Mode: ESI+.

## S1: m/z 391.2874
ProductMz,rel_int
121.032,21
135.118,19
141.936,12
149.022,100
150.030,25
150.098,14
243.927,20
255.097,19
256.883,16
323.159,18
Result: Tentatively Diisooctyl phthalate, CC(C)CCCCCOC(=O)c1ccccc1C(=O)OCCCCCC(C)C or a related isomer (C24H38O4, [M+H]+). RT 1.4 min.
Peaks:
- m/z 135.118 C10H15+
- m/z 149.022 C8H5O3+

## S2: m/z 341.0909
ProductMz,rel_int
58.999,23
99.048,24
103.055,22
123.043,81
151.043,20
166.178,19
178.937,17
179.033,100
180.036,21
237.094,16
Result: [M+H]+ of C15H16O9; probably Esculin, O=c1ccc2cc(OC3OC(CO)C(O)C(O)C3O)c(O)cc2o1 or a near isomer. A better scan would help confirm this. RT 2.8 min.
Peaks:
- m/z 103.055 C8H7+
- m/z 123.043 C7H7O2+
- m/z 179.033 C9H7O4+
Structure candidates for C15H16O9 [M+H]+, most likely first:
- Daphnin, O=c1ccc2ccc(OC3OC(CO)C(O)C(O)C3O)c(O)c2o1: 0.23
- Cichoriin, O=c1ccc2cc(O)c(OC3OC(CO)C(O)C(O)C3O)cc2o1: 0.12
- Esculin, O=c1ccc2cc(OC3OC(CO)C(O)C(O)C3O)c(O)cc2o1: 0.08
- O=c1ccc2c(O)cc(OC3OC(CO)C(O)C(O)C3O)cc2o1: 0.08
- O=c1oc2cc(OC3OC(CO)C(O)C(O)C3O)ccc2cc1O: 0.06
- other: 0.43

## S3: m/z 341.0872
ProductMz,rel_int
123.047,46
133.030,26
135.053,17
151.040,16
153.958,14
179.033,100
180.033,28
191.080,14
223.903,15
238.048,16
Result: [M+H]+ of C15H16O9; probably Esculin, O=c1ccc2cc(OC3OC(CO)C(O)C(O)C3O)c(O)cc2o1 or a near isomer. Much of the strong signal is not assigned to this ion. RT 2.8 min.

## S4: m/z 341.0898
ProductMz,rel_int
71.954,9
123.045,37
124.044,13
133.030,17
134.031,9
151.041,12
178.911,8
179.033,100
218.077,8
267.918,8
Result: [M+H]+ of C15H16O9; probably Esculin, O=c1ccc2cc(OC3OC(CO)C(O)C(O)C3O)c(O)cc2o1 or a near isomer. Class: Coumarins and derivatives. RT 2.8 min.
Peaks:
- m/z 123.045 C7H7O2+
- m/z 179.033 C9H7O4+
Structure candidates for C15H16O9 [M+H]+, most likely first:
- Daphnin, O=c1ccc2ccc(OC3OC(CO)C(O)C(O)C3O)c(O)c2o1: 0.26
- Cichoriin, O=c1ccc2cc(O)c(OC3OC(CO)C(O)C(O)C3O)cc2o1: 0.13
- Esculin, O=c1ccc2cc(OC3OC(CO)C(O)C(O)C3O)c(O)cc2o1: 0.09
- O=c1ccc2c(O)cc(OC3OC(CO)C(O)C(O)C3O)cc2o1: 0.08
- O=c1oc2cc(OC3OC(CO)C(O)C(O)C3O)ccc2cc1O: 0.07
- other: 0.37

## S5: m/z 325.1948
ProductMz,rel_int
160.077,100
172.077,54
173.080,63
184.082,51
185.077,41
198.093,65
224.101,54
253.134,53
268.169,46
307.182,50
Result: Best ion formula, uncertain: C20H25N2O2+. A better scan would help confirm this. Much of the strong signal is not assigned to this ion. RT 3.0 min.

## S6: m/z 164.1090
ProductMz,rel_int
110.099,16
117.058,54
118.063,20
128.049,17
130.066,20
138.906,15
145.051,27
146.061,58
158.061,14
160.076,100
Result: Best ion formula, uncertain: C10H14NO+. A better scan would help confirm this. Much of the strong signal is not assigned to this ion. RT 3.1 min.

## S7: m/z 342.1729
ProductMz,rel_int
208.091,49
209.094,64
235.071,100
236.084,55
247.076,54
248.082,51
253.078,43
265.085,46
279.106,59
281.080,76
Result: Best ion formula, uncertain: C20H24NO4+. Much of the strong signal is not assigned to this ion. RT 3.2 min.

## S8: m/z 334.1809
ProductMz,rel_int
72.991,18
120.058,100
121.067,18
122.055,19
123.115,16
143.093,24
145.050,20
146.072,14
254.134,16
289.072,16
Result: Best ion formula, uncertain: C20H25NNaO2+. Another ion of the same compound would help confirm this. RT 3.2 min.

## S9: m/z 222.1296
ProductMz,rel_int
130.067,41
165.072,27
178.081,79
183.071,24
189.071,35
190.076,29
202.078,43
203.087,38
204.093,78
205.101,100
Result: The ion is C16H16N+. A better scan would help confirm this. Much of the strong signal is not assigned to this ion. RT 3.2 min.

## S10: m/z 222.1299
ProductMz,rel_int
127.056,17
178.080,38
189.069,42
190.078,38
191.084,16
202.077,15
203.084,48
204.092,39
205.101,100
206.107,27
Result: Best ion formula, uncertain: C16H16N+. A better scan would help confirm this. Much of the strong signal is not assigned to this ion. RT 3.3 min.

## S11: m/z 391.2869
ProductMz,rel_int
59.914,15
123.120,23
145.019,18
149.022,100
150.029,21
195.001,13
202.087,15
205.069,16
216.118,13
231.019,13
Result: Tentatively Diisooctyl phthalate, CC(C)CCCCCOC(=O)c1ccccc1C(=O)OCCCCCC(C)C or a related isomer (C24H38O4, [M+H]+). RT 3.5 min.
Peaks:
- m/z 149.022 C8H5O3+

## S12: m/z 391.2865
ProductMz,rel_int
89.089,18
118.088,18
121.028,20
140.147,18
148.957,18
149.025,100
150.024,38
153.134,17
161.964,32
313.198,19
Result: Tentatively Diisooctyl phthalate, CC(C)CCCCCOC(=O)c1ccccc1C(=O)OCCCCCC(C)C or a related isomer (C24H38O4, [M+H]+). Much of the strong signal is not assigned to this ion. RT 3.6 min.

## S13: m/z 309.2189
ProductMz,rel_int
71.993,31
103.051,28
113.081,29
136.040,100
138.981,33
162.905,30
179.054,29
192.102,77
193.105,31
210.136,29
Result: Tentatively Oxybuprocaine, CCCCOc1cc(C(=O)OCCN(CC)CC)ccc1N (C17H28N2O3, [M+H]+). Much of the strong signal is not assigned to this ion. RT 3.8 min.

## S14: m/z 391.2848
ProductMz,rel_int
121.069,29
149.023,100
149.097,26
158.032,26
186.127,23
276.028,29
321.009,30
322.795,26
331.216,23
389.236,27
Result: Tentatively Dioctyl Phthalate, CCCCCCCCOC(=O)c1ccccc1C(=O)OCCCCCCCC or a related isomer (C24H38O4, [M+H]+). Much of the strong signal is not assigned to this ion. RT 4.3 min.

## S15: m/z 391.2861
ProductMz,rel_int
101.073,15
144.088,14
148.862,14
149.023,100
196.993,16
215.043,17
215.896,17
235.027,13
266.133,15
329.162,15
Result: The ion is C24H39O4+. A better scan would help confirm this. Much of the strong signal is not assigned to this ion. RT 4.4 min.

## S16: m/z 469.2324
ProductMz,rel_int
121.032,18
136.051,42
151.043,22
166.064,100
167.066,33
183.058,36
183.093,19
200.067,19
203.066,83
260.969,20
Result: Tentatively lomerizine, COc1ccc(CN2CCN(C(c3ccc(F)cc3)c3ccc(F)cc3)CC2)c(OC)c1OC (C27H30F2N2O3, [M+H]+). Class: Benzene and substituted derivatives. RT 4.7 min.
Peaks:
- m/z 166.064 C12H8N+
- m/z 203.066 C13H9F2+
Structure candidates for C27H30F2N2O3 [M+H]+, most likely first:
- lomerizine, COc1ccc(CN2CCN(C(c3ccc(F)cc3)c3ccc(F)cc3)CC2)c(OC)c1OC: 0.58
- COc1ccc(CN2CCN(C(c3ccc(F)cc3)c3ccccc3F)CC2)c(OC)c1OC: 0.03
- other: 0.39

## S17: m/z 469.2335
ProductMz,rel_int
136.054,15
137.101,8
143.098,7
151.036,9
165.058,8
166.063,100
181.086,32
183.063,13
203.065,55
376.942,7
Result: [M+H]+ of C27H30F2N2O3, probably lomerizine, COc1ccc(CN2CCN(C(c3ccc(F)cc3)c3ccc(F)cc3)CC2)c(OC)c1OC. RT 4.8 min.
Peaks:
- m/z 136.054 C8H7FN+
- m/z 143.098 C7H12FN2+
- m/z 151.036 C9H5F2+
- m/z 181.086 C10H13O3+ from *Cc1ccc(OC)c(OC)c1OC
- m/z 183.063 C10H9F2O+
- m/z 203.065 C13H9F2+ from *C(c1ccc(F)cc1)c1ccc(F)cc1
Structure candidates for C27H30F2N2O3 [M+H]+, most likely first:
- lomerizine, COc1ccc(CN2CCN(C(c3ccc(F)cc3)c3ccc(F)cc3)CC2)c(OC)c1OC: 0.78
- other: 0.22

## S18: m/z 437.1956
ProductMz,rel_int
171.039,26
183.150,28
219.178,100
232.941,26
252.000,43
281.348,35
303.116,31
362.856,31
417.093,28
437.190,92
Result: Best ion formula, uncertain: C24H30NaO6+. Another ion of the same compound would help confirm this. Much of the strong signal is not assigned to this ion. RT 5.2 min.

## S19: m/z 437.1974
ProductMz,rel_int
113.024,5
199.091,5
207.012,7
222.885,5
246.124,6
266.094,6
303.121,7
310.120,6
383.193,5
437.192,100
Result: Best ion formula, uncertain: C24H30NaO6+. Another ion of the same compound would help confirm this. RT 5.2 min.

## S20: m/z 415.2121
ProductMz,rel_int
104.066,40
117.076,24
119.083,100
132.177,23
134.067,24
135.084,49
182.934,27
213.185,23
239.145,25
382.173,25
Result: Best ion formula, uncertain: C22H32NaO6+. A better scan would help confirm this. Much of the strong signal is not assigned to this ion. RT 5.4 min.

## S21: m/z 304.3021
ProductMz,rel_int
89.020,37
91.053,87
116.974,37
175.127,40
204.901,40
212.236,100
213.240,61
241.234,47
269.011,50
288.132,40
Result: Best ion formula, uncertain: C21H38N+. A better scan would help confirm this. Much of the strong signal is not assigned to this ion. RT 5.4 min.

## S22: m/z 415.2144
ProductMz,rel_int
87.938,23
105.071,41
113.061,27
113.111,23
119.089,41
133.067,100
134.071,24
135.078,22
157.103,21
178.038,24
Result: Best ion formula, uncertain: C22H32NaO6+. A better scan would help confirm this. RT 5.5 min.

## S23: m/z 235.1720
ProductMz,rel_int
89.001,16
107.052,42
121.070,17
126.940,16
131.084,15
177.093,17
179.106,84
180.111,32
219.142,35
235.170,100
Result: Best ion formula, uncertain: C15H23O2+. A better scan would help confirm this. Much of the strong signal is not assigned to this ion. RT 5.8 min.

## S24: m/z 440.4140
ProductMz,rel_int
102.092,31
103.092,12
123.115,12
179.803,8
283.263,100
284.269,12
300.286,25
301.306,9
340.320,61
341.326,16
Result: Likely formula C27H53NO3 ([M+H]+, ion C27H54NO3+). Class: Fatty Acyls. A better scan would help confirm this. RT 6.0 min.
Peaks:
- m/z 102.092 C5H12NO+
- m/z 283.263 C18H35O2+
- m/z 300.286 C18H38NO2+
- m/z 301.306 C19H41O2+
- m/z 340.320 C21H42NO2+
Structure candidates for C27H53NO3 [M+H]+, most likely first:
- CCCCCCCCCCCCCCCC(=O)OCCN1C(C)(C)CC(O)CC1(C)C (in silico): 0.19
- other: 0.81

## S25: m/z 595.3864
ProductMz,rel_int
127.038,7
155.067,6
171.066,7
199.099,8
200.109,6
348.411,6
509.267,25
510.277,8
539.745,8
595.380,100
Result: Best ion formula, uncertain: C33H55O9+. A better scan would help confirm this. RT 6.2 min.

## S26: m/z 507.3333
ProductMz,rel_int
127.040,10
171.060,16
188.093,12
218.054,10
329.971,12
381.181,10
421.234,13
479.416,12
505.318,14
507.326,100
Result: Best ion formula, uncertain: C29H47O7+. A better scan would help confirm this. RT 6.2 min.

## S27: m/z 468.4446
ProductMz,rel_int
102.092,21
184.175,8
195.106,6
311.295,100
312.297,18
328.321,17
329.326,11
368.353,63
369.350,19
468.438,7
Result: Tentatively CCCCCCCCCCCCCCCCCC(=O)OCCN1C(C)(C)CC(O)CC1(C)C or a related isomer (C29H57NO3, [M+H]+). Class: Fatty Acyls. RT 6.4 min.
Peaks:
- m/z 102.092 C5H12NO+
- m/z 311.295 C20H39O2+
- m/z 328.321 C20H42NO2+
- m/z 368.353 C23H46NO2+
- m/z 369.350 C27H45+ (loss of C2H13NO3)
- m/z 468.438 precursor
Structure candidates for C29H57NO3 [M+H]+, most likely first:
- CCCCCCCCCCCCCCCCCC(=O)OCCN1C(C)(C)CC(O)CC1(C)C: 0.59
- other: 0.41

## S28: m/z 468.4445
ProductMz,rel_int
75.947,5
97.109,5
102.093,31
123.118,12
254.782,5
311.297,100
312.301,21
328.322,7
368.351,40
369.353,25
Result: Tentatively CCCCCCCCCCCCCCCCCC(=O)OCCN1C(C)(C)CC(O)CC1(C)C or a related isomer (C29H57NO3, [M+H]+). Class: Fatty Acyls. RT 6.4 min.
Peaks:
- m/z 102.093 C5H12NO+
- m/z 123.118 C9H15+
- m/z 311.297 C20H39O2+
- m/z 328.322 C20H42NO2+
- m/z 368.351 C23H46NO2+
- m/z 369.353 C27H45+ (loss of C2H13NO3)
Structure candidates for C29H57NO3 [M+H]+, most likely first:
- CCCCCCCCCCCCCCCCCC(=O)OCCN1C(C)(C)CC(O)CC1(C)C: 0.58
- other: 0.42

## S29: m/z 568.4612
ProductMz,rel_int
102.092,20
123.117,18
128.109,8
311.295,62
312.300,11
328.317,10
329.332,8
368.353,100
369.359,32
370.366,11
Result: Likely formula C33H61NO6 ([M+H]+, ion C33H62NO6+). RT 6.5 min.
Peaks:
- m/z 102.092 C5H12NO+
- m/z 123.117 C9H15+
- m/z 311.295 C20H39O2+
- m/z 328.317 C20H42NO2+
- m/z 368.353 C23H46NO2+
- m/z 370.366 C23H48NO2+
Structure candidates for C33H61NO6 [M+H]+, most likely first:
- CCCCCCCCCCCCCCCCCC(=O)OCCN1C(C)(C)CC(OC(=O)CCC(=O)O)CC1(C)C (in silico): 0.22
- other: 0.78

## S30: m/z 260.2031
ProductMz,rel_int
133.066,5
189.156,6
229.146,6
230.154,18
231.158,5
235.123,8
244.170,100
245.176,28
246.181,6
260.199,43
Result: Best ion formula, uncertain: C17H26NO+. A better scan would help confirm this. RT 6.7 min.
Peaks:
- m/z 230.154 C15H20NO+ (loss of C2H6)
- m/z 244.170 C16H22NO+ (loss of CH4)
- m/z 260.199 precursor

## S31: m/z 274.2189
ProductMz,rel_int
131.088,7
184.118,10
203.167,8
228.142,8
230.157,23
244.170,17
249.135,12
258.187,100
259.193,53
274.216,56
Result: Likely formula C18H27NO ([M+H]+, ion C18H28NO+). A better scan would help confirm this. RT 7.0 min.
Peaks:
- m/z 244.170 C16H22NO+ (loss of C2H6)
- m/z 258.187 C17H24NO+ (loss of CH4)
- m/z 274.216 precursor
Structure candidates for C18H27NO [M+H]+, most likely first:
- 5,7-ditert-butyl-2-propan-2-yl-1,3-benzoxazole, CC(C)c1nc2cc(C(C)(C)C)cc(C(C)(C)C)c2o1: 0.22
- CC(C)(C)c1cc(C2=NCCC2)cc(C(C)(C)C)c1O (in silico): 0.10
- 4,7-ditert-butyl-5-propan-2-ylfuro[2,3-c]pyridine, CC(C)c1nc(C(C)(C)C)c2occc2c1C(C)(C)C: 0.03
- other: 0.65

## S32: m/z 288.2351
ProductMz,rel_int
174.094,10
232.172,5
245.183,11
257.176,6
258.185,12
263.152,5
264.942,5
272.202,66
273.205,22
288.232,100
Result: Best ion formula, uncertain: C19H30NO+. A better scan would help confirm this. RT 7.3 min.
Peaks:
- m/z 258.185 C17H24NO+ (loss of C2H6)
- m/z 272.202 C18H26NO+ (loss of CH4)
- m/z 288.232 precursor

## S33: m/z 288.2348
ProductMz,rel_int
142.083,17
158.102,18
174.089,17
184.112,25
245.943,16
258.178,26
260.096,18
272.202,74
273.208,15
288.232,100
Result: Best ion formula, uncertain: C19H30NO+. A better scan would help confirm this. RT 7.3 min.

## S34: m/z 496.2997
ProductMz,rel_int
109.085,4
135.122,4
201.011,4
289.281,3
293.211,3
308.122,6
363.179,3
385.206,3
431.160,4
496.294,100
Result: Best ion formula, uncertain: C28H44NNaO3P+. Another ion of the same compound would help confirm this. RT 7.3 min.

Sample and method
MS platform: maXis
Preparation in this study: Stock compounds (10 mM DMSO) pooled per row into methanol, diluted to 10 µM; Kinetex C18 column, 7 min water-acetonitrile gradient with 0.1% formic acid; Bruker maXis qTOF, positive ESI, data-dependent MS/MS.
Study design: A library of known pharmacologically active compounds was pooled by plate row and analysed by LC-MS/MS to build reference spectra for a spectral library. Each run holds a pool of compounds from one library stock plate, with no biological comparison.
Run details: run type: standard; extract: methanol; dose: 10 µM
Dataset: NIH Pharmacologically Active Library
